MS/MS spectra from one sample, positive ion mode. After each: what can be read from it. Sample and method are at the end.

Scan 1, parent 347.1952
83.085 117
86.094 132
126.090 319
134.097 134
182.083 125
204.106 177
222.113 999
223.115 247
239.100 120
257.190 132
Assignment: Ion formula probably C19H27N2O4+. A better scan would help confirm this. Retention time: 176 s.

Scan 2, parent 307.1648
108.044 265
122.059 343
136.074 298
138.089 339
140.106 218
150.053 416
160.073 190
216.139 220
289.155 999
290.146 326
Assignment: Ion formula probably C16H23N2O4+. A better scan would help confirm this. Retention time: 166 s.

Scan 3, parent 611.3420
108.079 271 C7H10N+
150.090 818 C9H12NO+
168.101 482 C9H14NO2+
180.109 190
212.094 119 C13H12N2O+•
275.175 252 C16H23N2O2+
293.186 999 C19H23N3+•
301.154 542 C17H21N2O3+
302.157 127
611.343 129 precursor
Assignment: Ion C33H47N4O7+, likely [M+H]+ of C33H46N4O7; structure open. Likely class: Tetrapyrroles and derivatives. A better scan would help confirm this. Retention time: 193 s.

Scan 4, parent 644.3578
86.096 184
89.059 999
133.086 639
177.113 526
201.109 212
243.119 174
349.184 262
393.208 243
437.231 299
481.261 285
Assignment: Small ions: 89.059 C4H9O2+, 86.096 C5H12N+. Retention time: 165 s.

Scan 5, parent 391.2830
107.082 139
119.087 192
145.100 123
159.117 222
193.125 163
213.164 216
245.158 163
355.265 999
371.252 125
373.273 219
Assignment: Ion formula C24H39O4+; adduct and structure open. Retention time: 188 s.

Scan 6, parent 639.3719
285.161 299 C22H21+
301.152 208 C17H21N2O3+
329.151 194 C23H21O2+
343.163 398 C19H23N2O4+
344.170 773 C16H26NO7+
468.251 999 C28H36O6+•
469.254 192
593.336 755
594.329 628 C34H46N2O7+•
639.368 446 precursor
Assignment: Ion C35H51N4O7+, likely [M+H]+ of C35H50N4O7; structure open. Likely class: Tetrapyrroles and derivatives. Retention time: 177 s.

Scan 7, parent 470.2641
110.070 163 C5H8N3+
135.066 397
166.087 105
180.123 299 C7H18NO4+
211.123 124 C14H15N2+
272.150 168 C16H20N2O2+•
345.180 407 C19H25N2O4+
346.184 144
468.314 117
470.263 999 precursor
Assignment: Ion formula probably C26H36N3O5+. Possibly formed in the source. Retention time: 169 s.

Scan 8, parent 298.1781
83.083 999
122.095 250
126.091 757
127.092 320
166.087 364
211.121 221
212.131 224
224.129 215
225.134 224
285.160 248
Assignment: Ion formula probably C19H24NO2+. A better scan would help confirm this. Much of the strong signal is not assigned to this ion. Retention time: 173 s.

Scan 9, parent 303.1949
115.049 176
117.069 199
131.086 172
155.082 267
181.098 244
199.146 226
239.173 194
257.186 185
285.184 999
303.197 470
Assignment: Ion formula C19H27O3+; adduct and structure open. Much of the strong signal is not assigned to this ion. Retention time: 179 s.

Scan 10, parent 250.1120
95.083 43
134.045 138
165.025 31
182.049 751 C6H8N5S+
183.054 98
184.049 41
194.050 152
250.111 999 precursor
Assignment: Tentatively N-(3-methylbut-2-enyl)-2-methylsulfanyl-7H-purin-6-amine, CSc1nc(NCC=C(C)C)c2[nH]cnc2n1 (C11H15N5S, [M+H]+). A better scan would help confirm this. Retention time: 187 s.
Possible structures for C11H15N5S [M+H]+ (probability): N-(3-methylbut-2-enyl)-2-methylsulfanyl-7H-purin-6-amine, CSc1nc(NCC=C(C)C)c2[nH]cnc2n1: 56% | none of these: 44%

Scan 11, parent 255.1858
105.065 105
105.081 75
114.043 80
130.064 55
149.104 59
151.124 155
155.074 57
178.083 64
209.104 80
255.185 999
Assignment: Ion formula probably C17H23N2+. A better scan would help confirm this. Retention time: 171 s.

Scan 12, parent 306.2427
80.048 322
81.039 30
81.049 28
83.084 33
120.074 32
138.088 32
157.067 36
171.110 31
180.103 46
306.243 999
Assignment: Ion formula probably C19H32NO2+. Retention time: 188 s.

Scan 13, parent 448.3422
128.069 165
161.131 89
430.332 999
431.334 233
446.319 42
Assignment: Ion formula C27H46NO4+; adduct and structure open. A better scan would help confirm this. Retention time: 175 s.

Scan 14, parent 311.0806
92.049 85 C6H6N+ (piece *c1ccc(N)cc1)
108.043 358
154.061 96
155.069 107 C8H11O3+
156.010 291 C6H6NO2S+ (piece *S(=O)(=O)c1ccc(N)cc1)
156.076 647 C6H10N3O2+ (piece *Nc1cc(OC)nc(OC)n1)
173.059 62
218.021 82 C6H8N3O4S+ (piece *S(=O)(=O)Nc1cc(OC)nc(OC)n1)
245.102 109 C12H13N4O2+
311.081 999 precursor
Assignment: [M+H]+ of C12H14N4O4S, probably Sulfadimethoxine, COc1cc(NS(=O)(=O)c2ccc(N)cc2)nc(OC)n1. Likely class: Benzene and substituted derivatives. Retention time: 172 s.
Possible structures for C12H14N4O4S [M+H]+ (probability): Sulfadimethoxine, COc1cc(NS(=O)(=O)c2ccc(N)cc2)nc(OC)n1: 76% | sulphamoprine, COc1cc(OC)nc(NS(=O)(=O)c2ccc(N)cc2)n1: 9% | Sulfadoxine, COc1ncnc(NS(=O)(=O)c2ccc(N)cc2)c1OC: 5% | none of these: 10%

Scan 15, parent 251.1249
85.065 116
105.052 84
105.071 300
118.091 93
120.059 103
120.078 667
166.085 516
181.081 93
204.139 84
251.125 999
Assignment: Ion formula C12H20NaO4+; adduct and structure open. This ion alone may not settle the call. Retention time: 182 s.

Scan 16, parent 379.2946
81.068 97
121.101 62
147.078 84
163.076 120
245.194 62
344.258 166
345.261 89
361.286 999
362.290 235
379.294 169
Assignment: Ion formula probably C22H39N2O3+. Retention time: 194 s.

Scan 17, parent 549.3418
225.138 276 C15H17N2+
227.156 185
241.168 160 C16H21N2+
299.177 393 C23H23+
300.182 348 C18H24N2O2+•
301.190 647 C18H25N2O2+
302.202 124 C23H26+•
424.260 136 C30H34NO+
426.278 127 C30H36NO+
549.344 999 precursor
Assignment: Ion formula probably C32H45N4O4+. Retention time: 183 s.

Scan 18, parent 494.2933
133.097 41
182.093 45
276.117 57
396.324 410 C27H42NO+
397.331 177 C27H43NO+•
398.337 80
414.337 999 C27H44NO2+
415.340 216
416.347 113
494.290 503 precursor
Assignment: Ion C27H44NO5S+, likely [M+H]+ of C27H43NO5S; structure open. Retention time: 176 s.

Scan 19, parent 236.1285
98.100 62
119.048 76 C8H7O+
120.080 999 C8H10N+
121.084 123
166.086 587 C9H12NO2+
167.088 121
179.018 64
185.093 80
190.115 69
222.129 76
Assignment: [M+H]+ of C13H17NO3; probably Phe-C4:0, CCCC(=O)NC(Cc1ccccc1)C(=O)O or a near isomer. Likely class: Carboxylic acids and derivatives. A better scan would help confirm this. Retention time: 173 s.
Possible structures for C13H17NO3 [M+H]+ (probability): Phe-C4:0, CCCC(=O)NC(Cc1ccccc1)C(=O)O: 48% | 2-(2-methylpropanoylamino)-3-phenylpropanoic acid, CC(C)C(=O)NC(Cc1ccccc1)C(=O)O: 16% | none of these: 36%

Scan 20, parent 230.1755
86.095 484 C5H12N+
97.065 57 C6H9O+
99.081 138 C6H11O+
132.102 999 C6H14NO2+
133.107 105
167.148 59
184.171 302
212.042 49
212.167 83
230.176 256 precursor
Assignment: Ion C12H24NO3+, likely [M+H]+ of C12H23NO3; structure open. Likely class: Carboxylic acids and derivatives. A better scan would help confirm this. Retention time: 193 s.

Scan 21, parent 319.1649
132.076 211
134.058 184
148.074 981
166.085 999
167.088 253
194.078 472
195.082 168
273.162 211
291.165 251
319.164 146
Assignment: Ion C17H23N2O4+, likely [M+H]+ of C17H22N2O4; structure open. Retention time: 167 s.

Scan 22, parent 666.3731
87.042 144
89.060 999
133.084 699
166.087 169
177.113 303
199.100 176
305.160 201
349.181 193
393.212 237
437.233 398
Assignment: Small ions: 89.060 C4H9O2+. Retention time: 166 s.

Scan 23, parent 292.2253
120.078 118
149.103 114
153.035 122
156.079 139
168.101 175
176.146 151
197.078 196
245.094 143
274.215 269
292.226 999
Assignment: Ion formula C18H30NO2+; adduct and structure open. A better scan would help confirm this. Retention time: 178 s.

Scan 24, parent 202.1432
86.096 999 C5H12N+
87.099 75
132.102 751 C6H14NO2+
133.104 50
155.127 46
156.137 419
157.137 62
184.131 137
200.127 67
202.144 380 precursor
Assignment: Ion C10H20NO3+, likely [M+H]+ of C10H19NO3; structure open. Likely class: Carboxylic acids and derivatives. A better scan would help confirm this. Retention time: 166 s.

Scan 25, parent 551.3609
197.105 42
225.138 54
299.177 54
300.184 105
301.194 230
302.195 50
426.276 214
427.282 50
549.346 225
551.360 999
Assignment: No confident match or formula. Retention time: 186 s.

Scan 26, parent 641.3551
108.080 87 C7H10N+
126.090 145 C7H12NO+
136.076 128 C8H10NO+
150.090 327 C9H12NO+
168.102 363
178.085 236 C10H12NO2+
196.096 178 C10H14NO3+
303.170 157 C17H23N2O3+
321.181 999 C17H25N2O4+
322.184 182
Assignment: Ion formula probably C34H49N4O8+. This ion alone may not settle the call. Retention time: 170 s.

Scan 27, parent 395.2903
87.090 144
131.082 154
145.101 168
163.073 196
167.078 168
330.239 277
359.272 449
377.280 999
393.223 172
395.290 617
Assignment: Ion formula probably C22H39N2O4+. Retention time: 190 s.

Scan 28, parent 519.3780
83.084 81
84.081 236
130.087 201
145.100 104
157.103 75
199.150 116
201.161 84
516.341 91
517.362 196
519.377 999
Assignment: Ion formula probably C30H51N2O5+. A better scan would help confirm this. Retention time: 184 s.

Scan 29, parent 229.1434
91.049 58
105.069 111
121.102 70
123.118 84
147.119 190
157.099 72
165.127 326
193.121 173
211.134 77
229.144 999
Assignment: Losses from the precursor: 2 H2O to 193.121, CH2O2 + H2O to 165.127. Small ions: 165.127 C11H17O+. Retention time: 181 s.

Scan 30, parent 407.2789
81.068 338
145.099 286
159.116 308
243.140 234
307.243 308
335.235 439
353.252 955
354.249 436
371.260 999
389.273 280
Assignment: Ion formula C24H39O5+; adduct and structure open. Retention time: 181 s.

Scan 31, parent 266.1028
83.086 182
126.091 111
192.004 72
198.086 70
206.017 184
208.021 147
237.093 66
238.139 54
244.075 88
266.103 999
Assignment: Small ions: 126.091 C7H12NO+. Retention time: 177 s.

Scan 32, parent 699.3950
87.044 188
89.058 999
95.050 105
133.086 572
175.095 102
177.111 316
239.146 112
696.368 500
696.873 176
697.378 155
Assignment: Small ions: 133.086 C6H13O3+, 87.044 C4H7O2+. Retention time: 167 s.

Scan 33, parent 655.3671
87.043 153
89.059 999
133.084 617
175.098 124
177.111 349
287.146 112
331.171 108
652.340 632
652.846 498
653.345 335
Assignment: Small ions: 89.059 C4H9O2+, 87.043 C4H7O2+. Retention time: 165 s.

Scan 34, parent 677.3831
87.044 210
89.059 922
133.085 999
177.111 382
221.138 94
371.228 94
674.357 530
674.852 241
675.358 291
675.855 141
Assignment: Small ions: 89.059 C4H9O2+, 87.044 C4H7O2+. Retention time: 166 s.

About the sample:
Source: Homo sapiens
Acquired on: maXis
Study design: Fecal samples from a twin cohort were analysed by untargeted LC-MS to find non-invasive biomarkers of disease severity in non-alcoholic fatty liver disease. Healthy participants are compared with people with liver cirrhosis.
Extract: methanol-water (1:1)
Material: feces
Clinical group: liver cirrhosis
Method: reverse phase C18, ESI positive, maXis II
Study: twin study
Tags: fecal, NAFLD, twins
